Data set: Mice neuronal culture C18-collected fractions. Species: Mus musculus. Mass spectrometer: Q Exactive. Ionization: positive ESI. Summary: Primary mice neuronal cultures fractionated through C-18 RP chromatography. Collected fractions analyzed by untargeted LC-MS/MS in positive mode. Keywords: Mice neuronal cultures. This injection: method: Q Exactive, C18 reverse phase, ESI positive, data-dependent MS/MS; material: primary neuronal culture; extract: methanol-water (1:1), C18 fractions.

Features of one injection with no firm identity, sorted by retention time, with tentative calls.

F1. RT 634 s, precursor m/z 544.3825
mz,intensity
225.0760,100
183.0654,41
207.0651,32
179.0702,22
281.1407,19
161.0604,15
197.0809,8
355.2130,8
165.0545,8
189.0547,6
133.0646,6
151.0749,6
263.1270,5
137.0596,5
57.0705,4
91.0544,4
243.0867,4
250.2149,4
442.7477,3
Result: Low-mass fragments fit 133.0646 C9H9O+. No confident formula. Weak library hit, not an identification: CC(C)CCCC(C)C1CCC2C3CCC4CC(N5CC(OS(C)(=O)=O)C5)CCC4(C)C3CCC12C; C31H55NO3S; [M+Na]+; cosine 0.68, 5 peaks.

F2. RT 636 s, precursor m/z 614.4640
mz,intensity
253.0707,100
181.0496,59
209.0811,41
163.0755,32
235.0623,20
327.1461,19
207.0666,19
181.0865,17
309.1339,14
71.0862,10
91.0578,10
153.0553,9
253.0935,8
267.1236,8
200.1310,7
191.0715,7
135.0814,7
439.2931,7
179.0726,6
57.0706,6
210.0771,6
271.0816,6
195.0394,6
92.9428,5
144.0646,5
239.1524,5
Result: Best ion formula, uncertain: C34H64NO8+. Confidence 0.53.
Ranked candidates for C34H60O8 [M+NH4]+: 0.07 CCCCC(CC)COC(=O)C1CC(C(=O)OCC(CC)CCCC)C(C(=O)OCC(CC)CCCC)CC1C(=O)O; 0.04 4,5-bis(dodecoxycarbonyl)cyclohexane-1,2-dicarboxylic acid, CCCCCCCCCCCCOC(=O)C1CC(C(=O)O)C(C(=O)O)CC1C(=O)OCCCCCCCCCCCC; 0.03 CC(C)CCCOC(=O)C1CC(C(=O)OCCCC(C)C)C(C(=O)OCCCC(C)C)CC1C(=O)OCCCC(C)C; 0.03 CC(C)CCCCCCCCCOC(=O)C1CC(C(=O)O)C(C(=O)O)CC1C(=O)OCCCCCCCCCC(C)C; 0.83 not listed
Peak formulas, by exact mass: m/z 57.0706 C4H9+; m/z 71.0862 C5H11+; m/z 135.0814 C9H11O+; m/z 153.0553 C8H9O3+; m/z 163.0755 C10H11O2+; m/z 181.0496 C9H9O4+; m/z 181.0865 C10H13O3+; m/z 191.0715 C11H11O3+; m/z 209.0811 C11H13O4+; m/z 210.0771 C10H12NO4+; m/z 253.0707 C12H13O6+; m/z 267.1236 C14H19O5+; m/z 271.0816 C12H15O7+; m/z 309.1339 C16H21O6+

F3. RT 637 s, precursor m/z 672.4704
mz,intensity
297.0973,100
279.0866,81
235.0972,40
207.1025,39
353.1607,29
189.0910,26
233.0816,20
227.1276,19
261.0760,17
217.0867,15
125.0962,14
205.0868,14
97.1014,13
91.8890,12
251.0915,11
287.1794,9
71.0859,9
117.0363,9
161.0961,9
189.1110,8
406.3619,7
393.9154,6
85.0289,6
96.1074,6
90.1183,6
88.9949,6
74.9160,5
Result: Low-mass fragments fit 125.0962 C8H13O+, 97.1014 C7H13+, 85.0289 C4H5O2+, 71.0859 C5H11+. No confident formula. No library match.

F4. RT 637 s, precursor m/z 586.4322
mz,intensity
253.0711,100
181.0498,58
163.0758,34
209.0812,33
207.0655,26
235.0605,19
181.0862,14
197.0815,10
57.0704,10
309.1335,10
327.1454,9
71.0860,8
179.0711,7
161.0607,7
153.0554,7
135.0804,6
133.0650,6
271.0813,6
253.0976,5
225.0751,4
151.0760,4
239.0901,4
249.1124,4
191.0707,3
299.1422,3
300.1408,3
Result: Likely formula C32H56O8 ([M+NH4]+, ion C32H60NO8+). Confidence 0.77.
Peak formulas, by exact mass: m/z 57.0704 C4H9+; m/z 71.0860 C5H11+; m/z 133.0650 C9H9O+; m/z 135.0804 C9H11O+; m/z 153.0554 C8H9O3+; m/z 161.0607 C10H9O2+; m/z 163.0758 C10H11O2+; m/z 179.0711 C10H11O3+; m/z 181.0498 C9H9O4+; m/z 181.0862 C10H13O3+; m/z 197.0815 C10H13O4+; m/z 207.0655 C11H11O4+; m/z 209.0812 C11H13O4+; m/z 225.0751 C11H13O5+; m/z 235.0605 C12H11O5+; m/z 253.0711 C12H13O6+; m/z 271.0813 C12H15O7+; m/z 309.1335 C16H21O6+

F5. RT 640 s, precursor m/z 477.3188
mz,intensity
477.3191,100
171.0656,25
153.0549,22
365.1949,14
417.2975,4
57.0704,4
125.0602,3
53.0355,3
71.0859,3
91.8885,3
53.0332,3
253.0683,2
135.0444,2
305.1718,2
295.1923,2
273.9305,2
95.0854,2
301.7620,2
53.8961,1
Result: Best ion formula, uncertain: C26H46NaO6+. Confidence 0.69.
Peak formulas, by exact mass: m/z 57.0704 C4H9+; m/z 71.0859 C5H11+; m/z 95.0854 C7H11+; m/z 125.0602 C7H9O2+; m/z 135.0444 C8H7O2+; m/z 153.0549 C8H9O3+; m/z 171.0656 C8H11O4+; m/z 253.0683 C10H14NaO6+; m/z 305.1718 C16H26NaO4+ (C10H20O2 lost); m/z 365.1949 C18H30NaO6+ (C8H16 lost); m/z 417.2975 C24H42NaO4+ (C2H4O2 lost); m/z 477.3191 precursor

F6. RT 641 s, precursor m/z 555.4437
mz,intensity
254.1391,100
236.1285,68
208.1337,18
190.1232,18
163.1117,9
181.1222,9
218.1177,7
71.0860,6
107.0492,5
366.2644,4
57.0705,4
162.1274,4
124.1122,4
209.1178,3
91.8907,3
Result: Low-mass fragments fit 163.1117 C11H15O+, 107.0492 C7H7O+, 71.0860 C5H11+. No confident formula. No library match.

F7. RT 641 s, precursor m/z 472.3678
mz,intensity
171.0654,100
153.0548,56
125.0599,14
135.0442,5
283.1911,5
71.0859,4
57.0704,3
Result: Low-mass fragments fit 171.0654 C8H11O4+, 153.0548 C8H9O3+, 125.0599 C7H9O2+. No confident formula. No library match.

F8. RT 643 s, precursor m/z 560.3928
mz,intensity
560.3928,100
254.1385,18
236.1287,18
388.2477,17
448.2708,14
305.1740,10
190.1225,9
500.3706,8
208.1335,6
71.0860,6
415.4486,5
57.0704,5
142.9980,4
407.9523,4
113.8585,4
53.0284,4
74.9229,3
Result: Best ion formula, uncertain: C31H55NNaO6+. Confidence 0.66.
Peak formulas, by exact mass: m/z 57.0704 C4H9+; m/z 71.0860 C5H11+; m/z 142.9980 C5H3O5+; m/z 190.1225 C12H16NO+; m/z 208.1335 C12H18NO2+; m/z 236.1287 C13H18NO3+; m/z 254.1385 C13H20NO4+; m/z 388.2477 C21H35NNaO4+ (C10H20O2 lost); m/z 500.3706 C29H51NNaO4+ (C2H4O2 lost); m/z 560.3928 precursor

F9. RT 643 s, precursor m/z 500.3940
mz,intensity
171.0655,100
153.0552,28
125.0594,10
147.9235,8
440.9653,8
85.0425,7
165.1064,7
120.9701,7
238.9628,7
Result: Likely formula C28H50O6 ([M+NH4]+, ion C28H54NO6+). Class: Carboxylic acids and derivatives. Confidence 0.90.
Peak formulas, by exact mass: m/z 125.0594 C7H9O2+; m/z 153.0552 C8H9O3+; m/z 171.0655 C8H11O4+

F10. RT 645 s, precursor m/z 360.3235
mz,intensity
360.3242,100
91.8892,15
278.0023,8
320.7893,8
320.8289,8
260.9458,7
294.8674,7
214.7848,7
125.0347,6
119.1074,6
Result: Ion formula C22H43NNaO+; adduct and structure open. Another ion of the same compound would help confirm this.

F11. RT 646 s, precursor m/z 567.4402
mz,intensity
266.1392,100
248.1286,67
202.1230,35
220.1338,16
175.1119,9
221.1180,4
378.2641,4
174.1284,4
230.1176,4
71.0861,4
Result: Best ion formula, uncertain: C32H59N2O6+. Confidence 0.66.
Peak formulas, by exact mass: m/z 175.1119 C12H15O+; m/z 202.1230 C13H16NO+; m/z 220.1338 C13H18NO2+; m/z 221.1180 C13H17O3+; m/z 248.1286 C14H18NO3+; m/z 266.1392 C14H20NO4+; m/z 378.2641 C22H36NO4+ (C10H23NO2 lost)

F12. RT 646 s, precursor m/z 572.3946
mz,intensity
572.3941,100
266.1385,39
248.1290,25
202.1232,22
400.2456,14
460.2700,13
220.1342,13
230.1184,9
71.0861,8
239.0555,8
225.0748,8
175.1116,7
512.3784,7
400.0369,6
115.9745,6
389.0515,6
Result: Candidate ion formulas, none certain: C34H54NO6+ 0.61. Assuming C34H54NO6+: fragments: 460.2700 C26H38NO6+, 266.1385 C14H20NO4+, 248.1290 C14H18NO3+, 239.0555 C11H11O6+, 230.1184 C14H16NO2+, 220.1342 C13H18NO2+, 202.1232 C13H16NO+, 175.1116 C12H15O+, 71.0861 C5H11+. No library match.

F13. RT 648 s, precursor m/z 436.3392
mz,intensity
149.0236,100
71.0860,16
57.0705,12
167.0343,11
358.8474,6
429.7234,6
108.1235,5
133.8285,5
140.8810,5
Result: Low-mass fragments fit 71.0860 C5H11+, 57.0705 C4H9+. No confident formula. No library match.

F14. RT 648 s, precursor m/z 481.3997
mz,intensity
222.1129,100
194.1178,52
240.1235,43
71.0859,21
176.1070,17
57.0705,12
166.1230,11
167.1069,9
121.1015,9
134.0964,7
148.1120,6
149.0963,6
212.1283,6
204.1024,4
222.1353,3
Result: Likely formula C28H49NO4 ([M+NH4]+, ion C28H53N2O4+). Confidence 0.80.
Peak formulas, by exact mass: m/z 57.0705 C4H9+; m/z 71.0859 C5H11+; m/z 121.1015 C9H13+; m/z 134.0964 C9H12N+; m/z 148.1120 C10H14N+; m/z 149.0963 C10H13O+; m/z 166.1230 C10H16NO+; m/z 167.1069 C10H15O2+; m/z 176.1070 C11H14NO+; m/z 194.1178 C11H16NO2+; m/z 212.1283 C11H18NO3+; m/z 222.1129 C12H16NO3+; m/z 240.1235 C12H18NO4+

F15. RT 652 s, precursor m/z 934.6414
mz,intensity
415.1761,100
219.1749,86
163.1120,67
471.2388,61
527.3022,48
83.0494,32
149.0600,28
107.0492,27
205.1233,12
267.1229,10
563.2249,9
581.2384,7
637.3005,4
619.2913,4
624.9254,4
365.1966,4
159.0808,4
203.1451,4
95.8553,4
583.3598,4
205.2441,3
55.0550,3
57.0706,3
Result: Tentatively CC(C)(C)c1cc(CCC(=O)OCC(CO)(COC(=O)CCc2cc(C(C)(C)C)c(O)c(C(C)(C)C)c2)COC(=O)CCc2cc(C(C)(C)C)c(O)c(C(C)(C)C)c2)cc(C(C)(C)C)c1O (C56H84O10, [M+NH4]+). Class: Benzene and substituted derivatives. Confidence 0.66.
Ranked candidates for C56H84O10 [M+NH4]+: 0.66 CC(C)(C)c1cc(CCC(=O)OCC(CO)(COC(=O)CCc2cc(C(C)(C)C)c(O)c(C(C)(C)C)c2)COC(=O)CCc2cc(C(C)(C)C)c(O)c(C(C)(C)C)c2)cc(C(C)(C)C)c1O; 0.34 not listed
Peak formulas, by exact mass: m/z 83.0494 C5H7O+; m/z 107.0492 C7H7O+; m/z 149.0600 C9H9O2+; m/z 159.0808 C11H11O+; m/z 163.1120 C11H15O+; m/z 205.1233 C13H17O2+; m/z 219.1749 C15H23O+; m/z 267.1229 C14H19O5+; m/z 365.1966 C20H29O6+; m/z 415.1761 C23H27O7+; m/z 471.2388 C27H35O7+; m/z 527.3022 C31H43O7+; m/z 581.2384 C32H37O10+; m/z 637.3005 C36H45O10+

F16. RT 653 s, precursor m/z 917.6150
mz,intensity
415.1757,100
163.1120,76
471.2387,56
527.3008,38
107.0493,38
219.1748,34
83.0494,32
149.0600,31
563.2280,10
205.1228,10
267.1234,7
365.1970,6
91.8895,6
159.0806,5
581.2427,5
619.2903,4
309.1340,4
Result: [M+H]+ of C56H84O10, probably CC(C)(C)c1cc(CCC(=O)OCC(CO)(COC(=O)CCc2cc(C(C)(C)C)c(O)c(C(C)(C)C)c2)COC(=O)CCc2cc(C(C)(C)C)c(O)c(C(C)(C)C)c2)cc(C(C)(C)C)c1O. Confidence 0.74.
Ranked candidates for C56H84O10 [M+H]+: 0.74 CC(C)(C)c1cc(CCC(=O)OCC(CO)(COC(=O)CCc2cc(C(C)(C)C)c(O)c(C(C)(C)C)c2)COC(=O)CCc2cc(C(C)(C)C)c(O)c(C(C)(C)C)c2)cc(C(C)(C)C)c1O; 0.26 not listed
Peak formulas, by exact mass: m/z 83.0494 C5H7O+; m/z 107.0493 C7H7O+ hydroxybenzyl; m/z 149.0600 C9H9O2+; m/z 159.0806 C11H11O+; m/z 163.1120 C11H15O+; m/z 205.1228 C13H17O2+; m/z 219.1748 C15H23O+; m/z 267.1234 C14H19O5+; m/z 365.1970 C20H29O6+; m/z 415.1757 C23H27O7+; m/z 471.2387 C27H35O7+; m/z 527.3008 C31H43O7+; m/z 563.2280 C32H35O9+; m/z 619.2903 C36H43O9+

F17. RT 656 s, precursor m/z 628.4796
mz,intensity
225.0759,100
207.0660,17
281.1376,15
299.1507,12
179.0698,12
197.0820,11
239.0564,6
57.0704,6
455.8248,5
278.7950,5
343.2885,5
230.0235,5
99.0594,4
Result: Likely formula C35H62O8 ([M+NH4]+, ion C35H66NO8+). Confidence 0.74.
Peak formulas, by exact mass: m/z 57.0704 C4H9+; m/z 179.0698 C10H11O3+; m/z 197.0820 C10H13O4+; m/z 207.0660 C11H11O4+; m/z 225.0759 C11H13O5+

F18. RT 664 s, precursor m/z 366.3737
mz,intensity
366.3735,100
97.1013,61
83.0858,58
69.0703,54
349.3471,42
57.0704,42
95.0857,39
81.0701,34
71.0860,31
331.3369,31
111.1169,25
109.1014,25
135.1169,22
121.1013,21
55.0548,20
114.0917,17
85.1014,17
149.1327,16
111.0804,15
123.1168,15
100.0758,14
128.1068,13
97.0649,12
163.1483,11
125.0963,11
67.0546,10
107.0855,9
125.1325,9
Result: Likely formula C24H47NO ([M+H]+, ion C24H48NO+). Class: Fatty Acyls. Confidence 0.95.
Peak formulas, by exact mass: m/z 55.0548 C4H7+; m/z 57.0704 C4H9+; m/z 67.0546 C5H7+; m/z 69.0703 C5H9+; m/z 71.0860 C5H11+; m/z 81.0701 C6H9+; m/z 83.0858 C6H11+; m/z 85.1014 C6H13+; m/z 95.0857 C7H11+; m/z 97.0649 C6H9O+; m/z 97.1013 C7H13+; m/z 100.0758 C5H10NO+; m/z 107.0855 C8H11+; m/z 109.1014 C8H13+; m/z 111.0804 C7H11O+; m/z 111.1169 C8H15+; m/z 114.0917 C6H12NO+; m/z 121.1013 C9H13+; m/z 123.1168 C9H15+; m/z 125.0963 C8H13O+; m/z 125.1325 C9H17+; m/z 128.1068 C7H14NO+; m/z 135.1169 C10H15+; m/z 149.1327 C11H17+; m/z 163.1483 C12H19+; m/z 331.3369 C24H43+ (H2O + NH3 lost); m/z 349.3471 C24H45O+ (NH3 lost); m/z 366.3735 precursor

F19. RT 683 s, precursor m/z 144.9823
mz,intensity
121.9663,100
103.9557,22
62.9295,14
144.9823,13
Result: Likely inorganic or metal-containing ion. Confidence 0.80.
